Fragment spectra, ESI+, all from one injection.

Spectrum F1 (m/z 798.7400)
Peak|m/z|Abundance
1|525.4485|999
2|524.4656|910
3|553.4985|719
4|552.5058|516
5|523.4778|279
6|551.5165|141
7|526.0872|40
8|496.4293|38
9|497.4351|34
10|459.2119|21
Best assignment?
Ion formula probably C49H98NO6+. The selected precursor is its M+2 isotope peak. Confidence 0.54. Observed at 68.1 min.

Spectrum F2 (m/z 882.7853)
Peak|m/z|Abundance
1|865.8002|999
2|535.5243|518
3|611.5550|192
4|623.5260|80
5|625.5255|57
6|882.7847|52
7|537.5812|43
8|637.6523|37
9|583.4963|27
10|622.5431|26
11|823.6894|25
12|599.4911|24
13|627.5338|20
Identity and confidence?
Ion formula probably C57H104NO5+. This scan alone may not settle the call. Some main peaks are unassigned, so the spectrum may be mixed. Observed at 68.2 min.

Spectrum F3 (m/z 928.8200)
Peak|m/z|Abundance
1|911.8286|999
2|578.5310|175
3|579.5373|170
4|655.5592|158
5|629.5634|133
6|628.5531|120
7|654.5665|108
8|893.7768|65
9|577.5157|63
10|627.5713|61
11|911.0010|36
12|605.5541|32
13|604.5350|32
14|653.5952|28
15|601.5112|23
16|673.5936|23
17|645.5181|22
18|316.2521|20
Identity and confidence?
Ion formula probably C59H108NO6+. The selected precursor is its M+2 isotope peak. Observed at 68.5 min.

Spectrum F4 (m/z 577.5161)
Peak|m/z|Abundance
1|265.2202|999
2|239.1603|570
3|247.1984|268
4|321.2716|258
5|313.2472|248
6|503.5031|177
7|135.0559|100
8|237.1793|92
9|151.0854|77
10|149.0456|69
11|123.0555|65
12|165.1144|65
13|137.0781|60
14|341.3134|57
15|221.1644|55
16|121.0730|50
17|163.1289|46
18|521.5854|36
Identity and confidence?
Ion formula probably C37H69O4+. This scan alone may not settle the call. Some main peaks are unassigned, so the spectrum may be mixed. Observed at 68.0 min.

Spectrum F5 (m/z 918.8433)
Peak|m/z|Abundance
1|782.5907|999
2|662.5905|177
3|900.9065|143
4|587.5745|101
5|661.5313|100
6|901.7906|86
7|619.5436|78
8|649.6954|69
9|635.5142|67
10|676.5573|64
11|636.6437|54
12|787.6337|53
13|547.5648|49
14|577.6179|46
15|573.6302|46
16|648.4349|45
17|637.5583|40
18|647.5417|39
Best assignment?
Ion formula probably C58H112NO6+. Observed at 67.8 min.

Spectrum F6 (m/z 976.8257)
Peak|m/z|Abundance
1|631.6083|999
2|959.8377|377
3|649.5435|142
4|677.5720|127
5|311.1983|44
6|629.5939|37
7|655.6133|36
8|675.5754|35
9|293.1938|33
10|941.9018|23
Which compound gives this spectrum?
Ion formula probably C63H110NO6+. This scan alone may not settle the call. Observed at 68.3 min.

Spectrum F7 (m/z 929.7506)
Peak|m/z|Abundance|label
1|647.5047|999|
2|673.5361|783|
3|599.5165|497|C43H67O+
4|625.5364|171|
5|645.5648|98|
6|675.5842|90|C41H80NaO5+
7|912.8148|82|
8|577.6088|69|
9|674.6241|63|
10|648.5554|60|
11|651.6238|59|C42H83O4+
12|600.5633|40|
13|353.1994|39|
14|626.5746|30|
15|630.5019|21|
16|911.5970|21|
17|605.5633|21|
Annotation?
Composition C59H102NaO6+; not identified further. Likely class: Glycerolipids. This scan alone may not settle the call. Confidence 0.97. Observed at 67.6 min.

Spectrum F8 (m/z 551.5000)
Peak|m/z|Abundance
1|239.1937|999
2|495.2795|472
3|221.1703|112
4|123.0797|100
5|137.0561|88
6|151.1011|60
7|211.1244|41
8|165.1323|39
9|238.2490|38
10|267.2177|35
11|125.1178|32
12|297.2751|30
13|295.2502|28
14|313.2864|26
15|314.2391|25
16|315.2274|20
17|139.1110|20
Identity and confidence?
Composition C35H67O4+; not identified further. This scan alone may not settle the call. Observed at 68.1 min.

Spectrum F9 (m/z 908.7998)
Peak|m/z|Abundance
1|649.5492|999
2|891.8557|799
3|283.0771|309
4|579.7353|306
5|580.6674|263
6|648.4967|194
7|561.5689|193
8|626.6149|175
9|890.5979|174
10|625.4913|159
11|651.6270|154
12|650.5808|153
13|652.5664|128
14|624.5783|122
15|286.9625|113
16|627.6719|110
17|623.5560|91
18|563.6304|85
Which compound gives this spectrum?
Ion formula probably C59H106NO5+. This scan alone may not settle the call. Observed at 68.5 min.

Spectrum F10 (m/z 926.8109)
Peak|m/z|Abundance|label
1|909.8126|999|C59H107NO5+•
2|627.5691|363|C42H75O3+
3|577.5372|331|
4|653.5742|229|C43H75NO3+•
5|603.5525|124|C36H75O6+
6|891.8286|80|
7|315.2378|30|
8|629.5347|26|
9|625.5275|22|
Best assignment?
Ion formula probably C59H108NO6+. This scan alone may not settle the call. Confidence 0.84. Observed at 68.3 min.

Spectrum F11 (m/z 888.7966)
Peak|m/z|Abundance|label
1|589.5398|999|
2|603.5571|477|C39H73NO3+•
3|871.8052|231|
4|575.5482|87|
5|617.5796|77|
6|590.1835|47|
7|888.7886|38|C56H106NO6+ precursor
Identity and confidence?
Ion formula probably C56H106NO6+. Confidence 0.75. Observed at 68.1 min.

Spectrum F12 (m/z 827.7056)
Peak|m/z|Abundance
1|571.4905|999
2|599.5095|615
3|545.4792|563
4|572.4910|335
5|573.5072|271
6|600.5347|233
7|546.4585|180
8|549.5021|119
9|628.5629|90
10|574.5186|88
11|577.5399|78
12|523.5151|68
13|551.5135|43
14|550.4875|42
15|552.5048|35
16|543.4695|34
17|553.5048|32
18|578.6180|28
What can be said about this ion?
Composition C51H96NaO6+; not identified further. This scan alone may not settle the call. Observed at 67.9 min.

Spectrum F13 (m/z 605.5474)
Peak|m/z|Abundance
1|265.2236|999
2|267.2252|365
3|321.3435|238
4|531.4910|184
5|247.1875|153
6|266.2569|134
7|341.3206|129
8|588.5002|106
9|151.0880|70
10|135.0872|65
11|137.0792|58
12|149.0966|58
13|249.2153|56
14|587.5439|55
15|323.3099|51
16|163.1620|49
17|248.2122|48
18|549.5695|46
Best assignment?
Composition C39H73O4+; not identified further. This scan alone may not settle the call. Observed at 68.0 min.

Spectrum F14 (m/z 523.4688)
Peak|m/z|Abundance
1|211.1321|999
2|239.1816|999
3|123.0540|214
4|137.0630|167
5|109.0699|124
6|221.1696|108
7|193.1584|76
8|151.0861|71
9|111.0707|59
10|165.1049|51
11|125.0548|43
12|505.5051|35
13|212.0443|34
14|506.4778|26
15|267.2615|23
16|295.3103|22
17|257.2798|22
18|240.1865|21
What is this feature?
Composition C33H63O4+; not identified further. This scan alone may not settle the call. Observed at 67.8 min.

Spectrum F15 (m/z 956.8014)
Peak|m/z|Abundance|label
1|674.5487|999|C45H72NO3+
2|611.5987|854|C42H77NO+•
3|939.8857|749|
4|673.5602|506|C42H75NO5+•
5|626.5653|351|C45H72N+
6|699.5887|296|C45H79O5+
7|609.5389|233|C45H69+
8|625.6128|178|
9|697.6349|83|
10|652.6747|72|C46H86N+
11|700.6000|65|C48H78NO2+
12|675.5891|63|C43H79O5+
13|632.6539|39|
14|938.8320|36|
15|604.5786|34|
16|701.4711|32|
17|651.7702|31|
18|648.5827|29|
What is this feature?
Ion formula probably C63H106NO5+. This scan alone may not settle the call. Confidence 0.72. Observed at 67.5 min.

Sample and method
Source: Homo sapiens
Acquired on: LTQ Orbitrap Velos
Preparation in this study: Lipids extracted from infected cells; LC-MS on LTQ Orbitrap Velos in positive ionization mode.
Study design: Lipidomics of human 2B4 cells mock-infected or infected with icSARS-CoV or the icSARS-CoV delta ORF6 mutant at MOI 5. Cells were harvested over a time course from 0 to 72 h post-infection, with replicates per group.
Dose: MOI 5
Time: 60 h post-infection
Strain: 2B4
Material: cells
Method: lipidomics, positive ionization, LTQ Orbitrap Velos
Treatment: icSARS-CoV delta ORF6 mutant infection
Study: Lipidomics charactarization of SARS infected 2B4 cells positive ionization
